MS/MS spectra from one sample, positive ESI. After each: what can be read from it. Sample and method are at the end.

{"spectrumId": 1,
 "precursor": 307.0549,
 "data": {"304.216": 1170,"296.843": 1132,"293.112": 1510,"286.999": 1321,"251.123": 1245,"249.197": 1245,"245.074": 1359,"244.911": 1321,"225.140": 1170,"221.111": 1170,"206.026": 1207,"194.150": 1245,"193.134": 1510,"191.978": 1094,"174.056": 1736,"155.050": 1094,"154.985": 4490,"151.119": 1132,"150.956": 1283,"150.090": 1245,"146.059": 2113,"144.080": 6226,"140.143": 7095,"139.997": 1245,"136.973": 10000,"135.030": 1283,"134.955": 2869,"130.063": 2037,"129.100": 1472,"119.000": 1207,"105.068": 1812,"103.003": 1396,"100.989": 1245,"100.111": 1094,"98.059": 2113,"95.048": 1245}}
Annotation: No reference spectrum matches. No confident formula. Small ions: 100.111 C6H14N+. Eluted at 7.9 min.

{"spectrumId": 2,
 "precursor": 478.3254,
 "data": {"478.325": [9468, "precursor"],"460.316": [730, "C26H42N3O4+ loss of H2O"],"385.285": [580, "C24H37N2O2+ loss of C2H7NO3"],"334.019": 663,"330.143": 630,"326.132": 614,"311.091": 663,"304.214": 580,"290.111": 796,"286.217": [1277, "C19H28NO+"],"273.042": 713,"257.191": 978,"252.171": 730,"247.050": 680,"204.133": [4958, "C8H18N3O3+"],"188.142": [730, "C13H18N+"],"188.079": [564, "C10H10N3O+"],"187.109": [1244, "C13H15O+"],"186.122": [713, "C8H16N3O2+"],"185.163": [713, "C10H21N2O+"],"173.040": 647,"161.011": 680,"149.059": [564, "C9H9O2+"],"147.111": [7793, "C6H15N2O2+"],"143.003": 580,"141.940": 630,"131.082": [1576, "C5H11N2O2+"],"130.086": [5737, "C6H12NO2+"],"129.101": 10000,"126.991": 564,"125.993": [779, "C3N3O3+"],"124.990": 1061,"123.005": 614,"122.081": [1609, "C4H12NO3+"],"112.049": [564, "C4H6N3O+"],"97.061": 696}}
Annotation: Best ion formula, uncertain: C26H44N3O5+. Class: Carboxylic acids and derivatives. Confidence 0.62. Eluted at 8.1 min.

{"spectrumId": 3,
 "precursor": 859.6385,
 "data": {"432.332": 361,"431.330": 2343,"430.327": 10000,"204.134": 432,"147.112": [1048, "C6H15N2O2+"],"130.085": 387,"129.101": 443}}
Annotation: Best ion formula, uncertain: C44H87N6O10+. This ion alone may not settle the call. Confidence 0.71. Eluted at 8.1 min.

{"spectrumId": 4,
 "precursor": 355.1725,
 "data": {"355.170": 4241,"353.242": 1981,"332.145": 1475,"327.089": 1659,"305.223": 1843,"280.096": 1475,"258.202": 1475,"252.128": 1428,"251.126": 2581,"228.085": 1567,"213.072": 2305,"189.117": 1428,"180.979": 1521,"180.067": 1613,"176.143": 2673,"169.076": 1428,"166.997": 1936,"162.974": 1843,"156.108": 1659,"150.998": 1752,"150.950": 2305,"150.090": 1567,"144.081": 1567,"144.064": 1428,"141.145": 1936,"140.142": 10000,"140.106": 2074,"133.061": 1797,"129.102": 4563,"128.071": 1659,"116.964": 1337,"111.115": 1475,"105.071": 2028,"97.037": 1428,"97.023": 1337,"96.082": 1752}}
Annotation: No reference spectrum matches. No confident formula. Small ions: 140.142 C9H18N+, 111.115 C8H15+. Eluted at 8.3 min.

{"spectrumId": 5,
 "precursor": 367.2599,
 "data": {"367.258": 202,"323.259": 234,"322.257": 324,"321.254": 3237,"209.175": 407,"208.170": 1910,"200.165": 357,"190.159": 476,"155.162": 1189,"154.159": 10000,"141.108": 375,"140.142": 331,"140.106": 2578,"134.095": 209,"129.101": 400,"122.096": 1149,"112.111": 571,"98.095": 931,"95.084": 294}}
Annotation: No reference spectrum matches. Tentative formulas, best first: C20H35N2O4+ (91% of fragment height). Precursor loses CH2O2 to 321.254. Small ions: 154.159 C10H20N+, 112.111 C7H14N+, 98.095 C6H12N+. Eluted at 8.4 min.

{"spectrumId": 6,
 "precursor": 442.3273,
 "data": {"442.327": [10000, "precursor"],"425.320": 182,"424.316": [655, "C23H42N3O4+ loss of H2O"],"367.296": 192,"304.263": 166,"296.222": 339,"268.227": [822, "C16H30NO2+"],"250.216": [614, "C16H28NO+"],"221.190": [359, "C15H25O+"],"205.137": 378,"204.134": 4543,"203.179": 213,"197.191": 202,"187.107": [528, "C8H15N2O3+"],"186.124": 866,"169.097": 271,"148.116": 589,"147.112": [8062, "C6H15N2O2+"],"141.101": [413, "C7H13N2O+"],"131.088": 462,"130.085": [6992, "C6H12NO2+"],"129.101": 7144,"123.116": 294,"109.100": 269,"101.106": [677, "C5H13N2+"],"97.100": [375, "C7H13+"],"95.084": [547, "C7H11+"]}}
Annotation: Ion C23H44N3O5+, likely [M+H]+ of C23H43N3O5; structure open. Confidence 0.72. Eluted at 8.0 min.

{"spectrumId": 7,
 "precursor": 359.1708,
 "data": {"356.172": 527,"355.175": 282,"347.263": 292,"331.054": 282,"313.154": 282,"299.088": 282,"291.146": 320,"267.147": 367,"265.116": 357,"263.115": 311,"247.063": 621,"239.156": 292,"236.042": 282,"231.037": 282,"227.030": 395,"220.083": 311,"216.987": 339,"191.100": 470,"187.092": 442,"184.135": 282,"173.081": [1863, "C8H13O4+"],"169.086": [2605, "C9H13O3+"],"165.135": 357,"156.073": 1082,"155.070": [9419, "C8H11O3+"],"144.081": 959,"129.101": 753,"128.105": 724,"111.080": 301,"105.054": [1251, "C4H9O3+"],"102.063": 433,"101.058": [10000, "C5H9O2+"],"101.003": 273,"100.110": 301,"96.080": 320,"95.083": 461}}
Annotation: Ion C17H27O8+, likely [M+H]+ of C17H26O8; structure open. This ion alone may not settle the call. Confidence 0.82. Eluted at 8.2 min.

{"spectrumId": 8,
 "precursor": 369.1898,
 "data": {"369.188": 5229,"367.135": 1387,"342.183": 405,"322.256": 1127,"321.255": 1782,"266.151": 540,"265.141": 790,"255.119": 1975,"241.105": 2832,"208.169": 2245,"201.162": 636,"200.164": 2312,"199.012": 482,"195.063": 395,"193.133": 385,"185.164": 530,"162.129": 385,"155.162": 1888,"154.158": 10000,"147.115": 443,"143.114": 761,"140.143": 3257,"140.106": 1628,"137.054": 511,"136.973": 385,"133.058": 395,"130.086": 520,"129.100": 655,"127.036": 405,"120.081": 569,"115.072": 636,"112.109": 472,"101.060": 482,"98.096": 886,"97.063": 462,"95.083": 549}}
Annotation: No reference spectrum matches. Tentative formulas, best first: C20H25N4O3+ (76% of fragment height). Small ions: 154.158 C10H20N+, 140.143 C9H18N+, 98.096 C6H12N+. Eluted at 8.3 min.

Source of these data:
Species: Photorhabdus or Xenorhabdus
Acquired on: impact
Preparation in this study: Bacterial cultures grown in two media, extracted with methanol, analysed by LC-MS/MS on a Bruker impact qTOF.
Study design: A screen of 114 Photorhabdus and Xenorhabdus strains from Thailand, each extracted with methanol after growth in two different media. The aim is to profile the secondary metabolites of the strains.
Method: Bruker impact qTOF LC-MS/MS
Material: bacterial culture extract
Extract: methanol
Data set: PhotoXeno Thai screen
